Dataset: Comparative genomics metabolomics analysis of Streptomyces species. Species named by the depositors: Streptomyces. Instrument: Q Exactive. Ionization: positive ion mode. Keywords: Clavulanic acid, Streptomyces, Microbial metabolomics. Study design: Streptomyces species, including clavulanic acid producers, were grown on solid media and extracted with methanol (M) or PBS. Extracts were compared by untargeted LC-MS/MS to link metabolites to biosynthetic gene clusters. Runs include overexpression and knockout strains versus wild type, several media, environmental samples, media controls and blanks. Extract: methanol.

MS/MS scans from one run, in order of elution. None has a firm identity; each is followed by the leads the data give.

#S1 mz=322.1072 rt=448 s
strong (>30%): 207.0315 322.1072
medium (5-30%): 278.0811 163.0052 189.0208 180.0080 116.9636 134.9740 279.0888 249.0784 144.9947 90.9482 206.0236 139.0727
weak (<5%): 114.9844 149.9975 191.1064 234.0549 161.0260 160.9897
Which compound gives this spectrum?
Reads as iron adduct ion (FeC12H26O6+). (p = 0.79)

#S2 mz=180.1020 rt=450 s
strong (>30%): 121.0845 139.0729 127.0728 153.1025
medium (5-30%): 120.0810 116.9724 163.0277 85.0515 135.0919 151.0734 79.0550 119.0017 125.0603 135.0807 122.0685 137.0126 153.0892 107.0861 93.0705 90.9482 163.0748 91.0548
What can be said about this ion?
Assigned ions: 125.0603 C7H9O2+, 120.0810 C8H10N+, 79.0550 C6H7+. The ion is C10H14NO2+. Much of the strong signal is not assigned to this ion.

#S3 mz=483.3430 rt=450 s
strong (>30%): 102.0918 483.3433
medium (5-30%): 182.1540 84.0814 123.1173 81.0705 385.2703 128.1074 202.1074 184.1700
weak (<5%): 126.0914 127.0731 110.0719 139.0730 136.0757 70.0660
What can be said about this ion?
Candidate ion formulas, none certain: C26H47N2O6+ (86% of fragment height). If C26H47N2O6+: fragments: 385.2703 C20H37N2O5+, 182.1540 C11H20NO+, 123.1173 C9H15+, 102.0918 C5H12NO+, 84.0814 C5H10N+, 81.0705 C6H9+.

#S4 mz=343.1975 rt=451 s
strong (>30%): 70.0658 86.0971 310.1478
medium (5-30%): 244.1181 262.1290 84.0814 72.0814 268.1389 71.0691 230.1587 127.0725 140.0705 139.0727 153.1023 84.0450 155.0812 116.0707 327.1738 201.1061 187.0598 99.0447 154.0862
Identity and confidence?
Tentative composition C15H27N4O5+. (p = 0.57).
Possible structures for C15H26N4O5 [M+H]+ (probability): CCC(C)C(NC(=O)CNC(=O)C1CCCN1)C(=O)NCC(=O)O (in silico), p=0.05; Leu-Asn-Pro, CC(C)CC(N)C(=O)NC(CC(N)=O)C(=O)N1CCCC1C(=O)O, p=0.05; other, p=0.90

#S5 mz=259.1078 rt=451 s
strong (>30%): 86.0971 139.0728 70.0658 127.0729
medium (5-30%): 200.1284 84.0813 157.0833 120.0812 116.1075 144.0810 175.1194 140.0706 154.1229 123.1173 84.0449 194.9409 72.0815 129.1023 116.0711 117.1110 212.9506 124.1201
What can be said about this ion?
Fragments with one fitting formula: 86.0971 C5H12N+, 84.0813 C5H10N+, 70.0658 C4H8N+. Often a marker: 86.0971 (leucine or isoleucine immonium), 84.0813 (lysine or pipecolate immonium), 70.0658 (proline immonium); isomers are possible.

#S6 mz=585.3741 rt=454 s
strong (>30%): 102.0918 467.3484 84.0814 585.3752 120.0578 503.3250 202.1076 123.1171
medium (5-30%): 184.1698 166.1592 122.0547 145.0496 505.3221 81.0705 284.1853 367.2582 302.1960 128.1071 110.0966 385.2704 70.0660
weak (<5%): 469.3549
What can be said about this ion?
C30H53N2O9+; most likely C30H52N2O9 as [M+H]+. No structure assigned. A better scan would help confirm this. (p = 0.72).
Possible structures for C30H52N2O9 [M+H]+ (probability): CC1(C)CC(O)CC(C)(C)N1CCOC(=O)CCC(=O)OC1CC(C)(C)N(CCOC(=O)CCC(=O)O)C(C)(C)C1 (in silico), p=0.12; other, p=0.88

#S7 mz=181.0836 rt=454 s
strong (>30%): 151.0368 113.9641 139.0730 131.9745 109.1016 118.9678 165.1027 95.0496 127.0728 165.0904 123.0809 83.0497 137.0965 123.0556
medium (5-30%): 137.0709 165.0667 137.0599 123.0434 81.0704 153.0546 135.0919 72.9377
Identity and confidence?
Precursor loses C2H2O to 139.0730. Fragments with one fitting formula: 123.0556 C6H7N2O+, 109.1016 C8H13+, 83.0497 C5H7O+.

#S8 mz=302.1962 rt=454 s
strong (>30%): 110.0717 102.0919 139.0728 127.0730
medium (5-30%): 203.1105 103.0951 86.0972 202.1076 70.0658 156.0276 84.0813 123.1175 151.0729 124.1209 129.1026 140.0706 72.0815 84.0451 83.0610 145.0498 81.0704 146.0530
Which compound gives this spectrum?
C15H28NO5+; most likely C15H27NO5 as [M+H]+. No structure assigned.

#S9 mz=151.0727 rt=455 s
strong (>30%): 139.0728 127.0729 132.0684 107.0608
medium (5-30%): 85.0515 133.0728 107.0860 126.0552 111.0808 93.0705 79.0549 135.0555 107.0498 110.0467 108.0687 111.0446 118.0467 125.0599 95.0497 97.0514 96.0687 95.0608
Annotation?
Fragments with one fitting formula: 111.0808 C7H11O+, 107.0608 C6H7N2+, 107.0498 C7H7O+.

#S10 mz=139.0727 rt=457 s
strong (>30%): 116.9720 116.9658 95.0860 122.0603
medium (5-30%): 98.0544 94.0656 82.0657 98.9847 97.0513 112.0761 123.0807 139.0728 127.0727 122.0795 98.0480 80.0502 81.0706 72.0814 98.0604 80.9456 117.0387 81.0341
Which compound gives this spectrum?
Tentative composition C4H7N6+. A better scan would help confirm this. Much of the strong signal is not assigned to this ion.

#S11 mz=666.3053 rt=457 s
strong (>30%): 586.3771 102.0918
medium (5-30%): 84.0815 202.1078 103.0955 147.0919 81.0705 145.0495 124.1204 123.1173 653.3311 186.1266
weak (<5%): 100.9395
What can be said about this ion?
Fragments with one fitting formula: 147.0919 C9H11N2+, 102.0918 C5H12NO+, 84.0815 C5H10N+. Often a marker: 84.0815 (lysine or pipecolate immonium); isomers are possible.

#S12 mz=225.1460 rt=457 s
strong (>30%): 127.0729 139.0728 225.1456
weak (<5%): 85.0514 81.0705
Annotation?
C9H17N6O+; most likely C9H16N6O as [M+H]+. No structure assigned. (p = 0.71)

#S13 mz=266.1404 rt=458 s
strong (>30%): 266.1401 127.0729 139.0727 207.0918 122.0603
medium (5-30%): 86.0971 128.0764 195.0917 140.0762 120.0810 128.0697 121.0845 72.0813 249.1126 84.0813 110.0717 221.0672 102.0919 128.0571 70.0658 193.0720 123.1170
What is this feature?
Fragments with one fitting formula: 122.0603 C7H8NO+, 120.0810 C8H10N+, 86.0971 C5H12N+. Often a marker: 120.0810 (phenylalanine immonium), 86.0971 (leucine or isoleucine immonium); isomers are possible.

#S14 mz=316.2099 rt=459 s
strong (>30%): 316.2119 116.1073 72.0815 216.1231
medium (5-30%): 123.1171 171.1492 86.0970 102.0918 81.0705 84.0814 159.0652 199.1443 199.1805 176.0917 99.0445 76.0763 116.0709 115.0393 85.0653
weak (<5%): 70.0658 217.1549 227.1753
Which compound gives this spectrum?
Fragments with one fitting formula: 123.1171 C9H15+, 116.1073 C6H14NO+, 72.0815 C4H10N+.

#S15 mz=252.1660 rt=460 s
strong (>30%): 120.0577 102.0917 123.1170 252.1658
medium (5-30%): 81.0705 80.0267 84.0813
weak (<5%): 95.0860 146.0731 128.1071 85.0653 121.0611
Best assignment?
Unknown.

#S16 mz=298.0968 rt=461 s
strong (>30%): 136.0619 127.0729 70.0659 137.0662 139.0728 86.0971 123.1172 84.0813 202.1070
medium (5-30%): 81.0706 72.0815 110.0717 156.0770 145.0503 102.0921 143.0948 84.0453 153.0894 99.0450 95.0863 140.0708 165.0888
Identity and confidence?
Tentatively 5'-methylthioadenosine, CSCC1OC(n2cnc3c(N)ncnc32)C(O)C1O (C11H15N5O3S, [M+H]+). A better scan would help confirm this. (p = 0.52).
Possible structures for C11H15N5O3S [M+H]+ (probability): 5'-methylthioadenosine, CSCC1OC(n2cnc3c(N)ncnc32)C(O)C1O, p=0.52; other, p=0.48

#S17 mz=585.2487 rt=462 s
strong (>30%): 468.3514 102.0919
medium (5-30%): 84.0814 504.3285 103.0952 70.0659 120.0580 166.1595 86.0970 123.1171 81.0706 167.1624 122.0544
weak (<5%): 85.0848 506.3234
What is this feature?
Fragments with one fitting formula: 102.0919 C5H12NO+, 84.0814 C5H10N+, 70.0659 C4H8N+. Often a marker: 84.0814 (lysine or pipecolate immonium), 70.0659 (proline immonium); isomers are possible.

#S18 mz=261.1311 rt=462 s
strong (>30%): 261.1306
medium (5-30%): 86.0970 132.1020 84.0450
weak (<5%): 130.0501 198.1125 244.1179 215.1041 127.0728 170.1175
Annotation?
Fragments with one fitting formula: 132.1020 C6H14NO2+, 86.0970 C5H12N+, 84.0450 C4H6NO+. Often a marker: 86.0970 (leucine or isoleucine immonium), 84.0450 (glutamate or glutamine fragment); isomers are possible.

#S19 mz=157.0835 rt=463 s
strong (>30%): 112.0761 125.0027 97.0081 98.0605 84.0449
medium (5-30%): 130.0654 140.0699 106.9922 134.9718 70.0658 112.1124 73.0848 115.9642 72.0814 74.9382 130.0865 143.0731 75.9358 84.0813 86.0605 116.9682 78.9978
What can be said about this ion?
Fragments with one fitting formula: 112.0761 C6H10NO+, 98.0605 C5H8NO+, 84.0449 C4H6NO+. Often a marker: 84.0449 (glutamate or glutamine fragment); isomers are possible.

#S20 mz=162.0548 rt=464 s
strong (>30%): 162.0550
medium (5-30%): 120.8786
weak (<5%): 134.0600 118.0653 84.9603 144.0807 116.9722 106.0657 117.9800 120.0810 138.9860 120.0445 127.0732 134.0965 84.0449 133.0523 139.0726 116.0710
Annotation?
C9H8NO2+; most likely C9H7NO2 as [M+H]+. No structure assigned.

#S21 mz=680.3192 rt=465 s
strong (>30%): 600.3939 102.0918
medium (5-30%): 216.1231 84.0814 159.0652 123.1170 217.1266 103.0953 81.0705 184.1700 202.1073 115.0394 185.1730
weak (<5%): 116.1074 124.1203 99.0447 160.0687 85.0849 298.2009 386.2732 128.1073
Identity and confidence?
Fragments with one fitting formula: 123.1170 C9H15+, 102.0918 C5H12NO+, 84.0814 C5H10N+. Often a marker: 84.0814 (lysine or pipecolate immonium); isomers are possible.

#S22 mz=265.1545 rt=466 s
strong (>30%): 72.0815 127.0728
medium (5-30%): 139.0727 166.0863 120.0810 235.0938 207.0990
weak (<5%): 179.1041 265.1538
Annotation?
C14H21N2O3+; most likely C14H20N2O3 as [M+H]+. No structure assigned. A better scan would help confirm this. (p = 0.78)
